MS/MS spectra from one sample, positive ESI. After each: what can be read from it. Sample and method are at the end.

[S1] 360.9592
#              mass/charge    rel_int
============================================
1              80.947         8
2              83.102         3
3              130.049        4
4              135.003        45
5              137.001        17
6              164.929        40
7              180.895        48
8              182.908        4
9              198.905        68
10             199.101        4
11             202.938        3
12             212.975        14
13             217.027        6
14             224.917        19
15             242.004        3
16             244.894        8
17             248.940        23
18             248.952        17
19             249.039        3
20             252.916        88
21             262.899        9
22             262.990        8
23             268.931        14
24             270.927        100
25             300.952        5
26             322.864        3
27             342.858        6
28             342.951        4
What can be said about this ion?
Likely inorganic or metal-containing ion. (p = 0.80). Elutes at 2.0 min.

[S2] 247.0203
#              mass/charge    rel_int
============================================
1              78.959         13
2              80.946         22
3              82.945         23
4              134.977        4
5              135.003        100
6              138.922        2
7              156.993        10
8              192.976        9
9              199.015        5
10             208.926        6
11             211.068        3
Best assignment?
Best ion formula, uncertain: C10H8NaO6+. Much of the strong signal is not assigned to this ion. Elutes at 2.1 min.

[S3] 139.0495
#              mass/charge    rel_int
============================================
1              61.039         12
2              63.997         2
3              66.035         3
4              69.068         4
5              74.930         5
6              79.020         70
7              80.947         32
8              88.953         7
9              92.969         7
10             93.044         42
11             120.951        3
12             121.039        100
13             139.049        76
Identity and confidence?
Likely Urocanic acid, O=C(O)C=Cc1cnc[nH]1 (C6H6N2O2, [M+H]+). (p = 0.81). Elutes at 2.1 min.
Possible structures for C6H6N2O2 [M+H]+ (probability): Urocanic acid, O=C(O)C=Cc1cnc[nH]1 81%; something else 19%
Peak formulas, by exact mass: 139.049 C6H7N2O2+ (precursor); 121.039 C6H5N2O+ (H2O lost); 93.044 C5H5N2+ (CH2O2 lost)

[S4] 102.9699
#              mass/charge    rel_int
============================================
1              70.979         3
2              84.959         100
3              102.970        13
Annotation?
Likely inorganic or metal-containing ion. (p = 0.80). Elutes at 2.1 min.

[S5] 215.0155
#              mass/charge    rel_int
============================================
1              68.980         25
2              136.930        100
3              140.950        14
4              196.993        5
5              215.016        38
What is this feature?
Likely inorganic or metal-containing ion. This scan alone may not settle the call. (p = 0.77). Elutes at 2.2 min.

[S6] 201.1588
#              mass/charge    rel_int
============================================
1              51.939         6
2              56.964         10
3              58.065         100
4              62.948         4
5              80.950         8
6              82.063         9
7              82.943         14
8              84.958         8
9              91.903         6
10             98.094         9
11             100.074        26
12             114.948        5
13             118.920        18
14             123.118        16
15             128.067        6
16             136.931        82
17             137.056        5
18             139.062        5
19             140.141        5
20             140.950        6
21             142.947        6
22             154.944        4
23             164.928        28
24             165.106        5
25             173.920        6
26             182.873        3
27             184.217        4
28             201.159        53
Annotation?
Likely formula C10H20N2O2 ([M+H]+, ion C10H21N2O2+). Elutes at 2.3 min.

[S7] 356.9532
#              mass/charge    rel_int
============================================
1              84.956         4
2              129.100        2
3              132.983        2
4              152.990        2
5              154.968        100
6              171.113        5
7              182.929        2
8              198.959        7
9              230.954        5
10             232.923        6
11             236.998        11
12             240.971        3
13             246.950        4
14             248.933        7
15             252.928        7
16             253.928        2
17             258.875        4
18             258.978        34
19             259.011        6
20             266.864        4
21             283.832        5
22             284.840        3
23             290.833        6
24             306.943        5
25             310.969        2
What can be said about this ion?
Likely inorganic or metal-containing ion. This scan alone may not settle the call. (p = 0.67). Elutes at 2.3 min.

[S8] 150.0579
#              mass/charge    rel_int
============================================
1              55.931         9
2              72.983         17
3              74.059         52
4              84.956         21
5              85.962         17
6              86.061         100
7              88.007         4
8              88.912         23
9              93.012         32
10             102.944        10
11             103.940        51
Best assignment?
Likely formula C5H11NO2S ([M+H]+, ion C5H12NO2S+). Elutes at 2.5 min.

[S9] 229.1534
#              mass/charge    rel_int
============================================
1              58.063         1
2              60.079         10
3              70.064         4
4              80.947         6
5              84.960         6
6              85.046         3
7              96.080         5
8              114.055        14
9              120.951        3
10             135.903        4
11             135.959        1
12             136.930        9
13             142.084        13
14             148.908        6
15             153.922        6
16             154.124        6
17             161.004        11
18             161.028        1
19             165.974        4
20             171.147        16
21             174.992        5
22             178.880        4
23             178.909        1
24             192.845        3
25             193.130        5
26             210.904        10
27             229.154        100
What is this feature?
Best ion formula, uncertain: C11H21N2O3+. Elutes at 2.6 min.

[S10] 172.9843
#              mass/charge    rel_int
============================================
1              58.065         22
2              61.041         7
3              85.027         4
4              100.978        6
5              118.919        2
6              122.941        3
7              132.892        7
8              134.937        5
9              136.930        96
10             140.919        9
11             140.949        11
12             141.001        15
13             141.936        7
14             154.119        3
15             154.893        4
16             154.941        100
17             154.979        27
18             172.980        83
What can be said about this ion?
Likely inorganic or metal-containing ion. (p = 0.80). Elutes at 2.6 min.

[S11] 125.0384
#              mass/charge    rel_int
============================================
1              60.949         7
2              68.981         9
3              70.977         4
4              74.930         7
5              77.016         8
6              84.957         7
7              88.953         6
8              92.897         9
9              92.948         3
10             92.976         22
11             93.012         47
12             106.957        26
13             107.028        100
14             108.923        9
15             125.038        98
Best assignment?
Likely aluminium adduct ion: AlC2H10O4+. (p = 0.79). Elutes at 2.6 min.

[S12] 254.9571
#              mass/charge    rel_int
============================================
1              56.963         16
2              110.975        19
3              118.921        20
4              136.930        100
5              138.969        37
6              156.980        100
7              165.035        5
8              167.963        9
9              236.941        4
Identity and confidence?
Likely inorganic or metal-containing ion. (p = 0.80). Elutes at 2.8 min.

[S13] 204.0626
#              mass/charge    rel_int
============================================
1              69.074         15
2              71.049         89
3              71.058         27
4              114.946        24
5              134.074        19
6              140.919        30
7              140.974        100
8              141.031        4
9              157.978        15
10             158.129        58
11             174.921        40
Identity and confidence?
Ion formula C9H11NNaO3+; adduct and structure open. This ion alone may not settle the call. Much of the strong signal is not assigned to this ion. Elutes at 2.8 min.

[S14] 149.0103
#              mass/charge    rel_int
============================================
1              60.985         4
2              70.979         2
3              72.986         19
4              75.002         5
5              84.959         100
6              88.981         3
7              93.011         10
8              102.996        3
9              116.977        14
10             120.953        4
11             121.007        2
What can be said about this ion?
Likely inorganic or metal-containing ion. (p = 0.80). Elutes at 2.9 min.

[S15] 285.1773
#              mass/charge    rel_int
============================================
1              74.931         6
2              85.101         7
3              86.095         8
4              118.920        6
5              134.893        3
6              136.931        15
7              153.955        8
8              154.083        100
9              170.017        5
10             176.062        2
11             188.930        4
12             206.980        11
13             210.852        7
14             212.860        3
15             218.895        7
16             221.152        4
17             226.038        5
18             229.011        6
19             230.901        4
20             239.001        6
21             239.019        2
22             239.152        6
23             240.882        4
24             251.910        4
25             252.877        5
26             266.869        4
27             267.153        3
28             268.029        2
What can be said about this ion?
Best ion formula, uncertain: C12H26N2NaO4+. (p = 0.68). Elutes at 3.0 min.
Peak formulas, by exact mass: 154.083 C6H13NNaO2+; 85.101 C6H13+

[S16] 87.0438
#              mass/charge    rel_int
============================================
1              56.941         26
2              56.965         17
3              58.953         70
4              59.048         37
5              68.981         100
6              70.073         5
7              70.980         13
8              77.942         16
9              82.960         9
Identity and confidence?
Best ion formula, uncertain: C4H7O2+. Much of the strong signal is not assigned to this ion. Elutes at 3.1 min.

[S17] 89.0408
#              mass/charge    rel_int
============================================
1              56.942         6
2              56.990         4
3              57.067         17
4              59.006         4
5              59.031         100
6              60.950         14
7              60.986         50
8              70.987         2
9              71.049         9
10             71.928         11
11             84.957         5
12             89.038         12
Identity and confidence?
Losses from the precursor: CH2O to 59.031. Elutes at 3.2 min.

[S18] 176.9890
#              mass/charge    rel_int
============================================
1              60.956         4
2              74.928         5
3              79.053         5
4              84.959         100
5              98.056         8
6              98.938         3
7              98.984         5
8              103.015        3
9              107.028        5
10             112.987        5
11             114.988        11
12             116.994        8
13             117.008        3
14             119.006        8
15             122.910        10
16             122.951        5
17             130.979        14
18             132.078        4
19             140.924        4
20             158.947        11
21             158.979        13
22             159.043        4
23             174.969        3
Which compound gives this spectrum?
Likely inorganic or metal-containing ion. (p = 0.80). Elutes at 3.2 min.

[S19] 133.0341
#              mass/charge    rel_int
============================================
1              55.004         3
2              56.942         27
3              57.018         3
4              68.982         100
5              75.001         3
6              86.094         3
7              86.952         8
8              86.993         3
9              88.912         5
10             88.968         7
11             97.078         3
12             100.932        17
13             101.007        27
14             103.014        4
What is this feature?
Likely magnesium adduct ion: MgC3H9O4+. (p = 0.74). Elutes at 3.3 min.

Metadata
Species: Mus musculus
Acquired on: 6545 Q-TOF LC/MS
Sample metadata: material: bronchoalveolar lavage fluid; extract: chloroform-methanol-water (1:3:1); latitude and longitude as deposited: 40.00 N, 83.02 W; treatment: ARDS, LPS; health: ARDS
Data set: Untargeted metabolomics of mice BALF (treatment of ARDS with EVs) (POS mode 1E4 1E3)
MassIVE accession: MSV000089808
